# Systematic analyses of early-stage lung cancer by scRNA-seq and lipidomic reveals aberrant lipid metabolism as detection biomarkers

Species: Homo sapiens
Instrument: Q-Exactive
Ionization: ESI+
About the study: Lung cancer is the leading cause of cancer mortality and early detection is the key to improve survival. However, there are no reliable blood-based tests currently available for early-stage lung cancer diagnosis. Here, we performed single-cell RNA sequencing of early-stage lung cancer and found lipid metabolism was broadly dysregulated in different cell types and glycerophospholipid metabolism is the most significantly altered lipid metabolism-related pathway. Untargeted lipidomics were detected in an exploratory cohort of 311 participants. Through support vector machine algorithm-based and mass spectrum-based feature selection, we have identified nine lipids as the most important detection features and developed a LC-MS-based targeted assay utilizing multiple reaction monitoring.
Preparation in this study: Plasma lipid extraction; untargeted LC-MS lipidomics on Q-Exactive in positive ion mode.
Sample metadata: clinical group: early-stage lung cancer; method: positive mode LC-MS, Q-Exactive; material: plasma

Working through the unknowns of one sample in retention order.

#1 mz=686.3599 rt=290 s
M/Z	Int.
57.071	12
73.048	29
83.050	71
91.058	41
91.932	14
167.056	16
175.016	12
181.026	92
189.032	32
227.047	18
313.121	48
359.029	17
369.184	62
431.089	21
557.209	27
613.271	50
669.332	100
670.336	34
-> Ion formula probably C34H58NO9P2+. (p = 0.67).
Fragment ions: 669.332: C34H55O9P2+ loss of NH3; 613.271: C30H47O9P2+ loss of C4H11N; 557.209: C26H39O9P2+ loss of C8H19N; 313.121: C15H22O5P+; 227.047: C10H12O4P+; 189.032: C7H10O4P+; 181.026: C5H10O5P+; 175.016: C6H8O4P+; 167.056: C5H11O6+; 83.050: C5H7O+; 57.071: C4H9+

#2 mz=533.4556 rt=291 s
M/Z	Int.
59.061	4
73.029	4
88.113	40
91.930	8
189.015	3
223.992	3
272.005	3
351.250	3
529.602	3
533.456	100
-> Ion formula C32H62NaO4+; adduct and structure open. This ion alone may not settle the call.

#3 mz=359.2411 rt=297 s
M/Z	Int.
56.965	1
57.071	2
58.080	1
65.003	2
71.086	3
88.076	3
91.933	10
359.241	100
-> Ion formula C17H36NaO6+; adduct and structure open. This ion alone may not settle the call.

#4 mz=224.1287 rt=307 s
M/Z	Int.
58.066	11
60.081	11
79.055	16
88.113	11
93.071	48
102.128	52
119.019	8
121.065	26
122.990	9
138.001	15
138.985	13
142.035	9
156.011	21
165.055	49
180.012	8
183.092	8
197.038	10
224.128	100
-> Ion formula C12H18NO3+; adduct and structure open. (p = 1.00).
Fragment ions: 224.128: C12H18NO3+ precursor; 165.055: C9H9O3+ loss of C3H9N; 121.065: C8H9O+ loss of C4H9NO2; 93.071: C7H9+ loss of C5H9NO3; 88.113: C5H14N+ loss of C7H4O3; 79.055: C6H7+ loss of C6H11NO3; 60.081: C3H10N+ loss of C9H8O3; 58.066: C3H8N+ loss of C9H10O3

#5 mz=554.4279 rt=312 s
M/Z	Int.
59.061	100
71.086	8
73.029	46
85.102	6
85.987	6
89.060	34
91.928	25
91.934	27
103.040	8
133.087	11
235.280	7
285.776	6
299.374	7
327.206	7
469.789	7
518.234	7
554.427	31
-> Fragments with one fitting formula: 103.040 C4H7O3+, 89.060 C4H9O2+, 85.102 C6H13+, 73.029 C3H5O2+, 71.086 C5H11+, 59.061 C2H7N2+.

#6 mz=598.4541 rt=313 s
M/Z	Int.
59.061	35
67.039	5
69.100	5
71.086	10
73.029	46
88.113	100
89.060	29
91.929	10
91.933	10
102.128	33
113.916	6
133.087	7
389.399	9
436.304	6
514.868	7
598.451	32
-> Fragments with one fitting formula: 102.128 C6H16N+, 89.060 C4H9O2+, 88.113 C5H14N+, 73.029 C3H5O2+, 71.086 C5H11+, 59.061 C2H7N2+.

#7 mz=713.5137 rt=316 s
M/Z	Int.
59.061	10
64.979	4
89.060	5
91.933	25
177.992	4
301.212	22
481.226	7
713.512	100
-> Fragments with one fitting formula: 89.060 C4H9O2+, 59.061 C2H7N2+.

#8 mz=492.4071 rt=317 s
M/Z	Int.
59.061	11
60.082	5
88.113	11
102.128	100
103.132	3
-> Ion formula probably C30H54NO4+. (p = 0.65).
Fragment ions: 102.128: C6H16N+; 88.113: C5H14N+; 60.082: C3H10N+
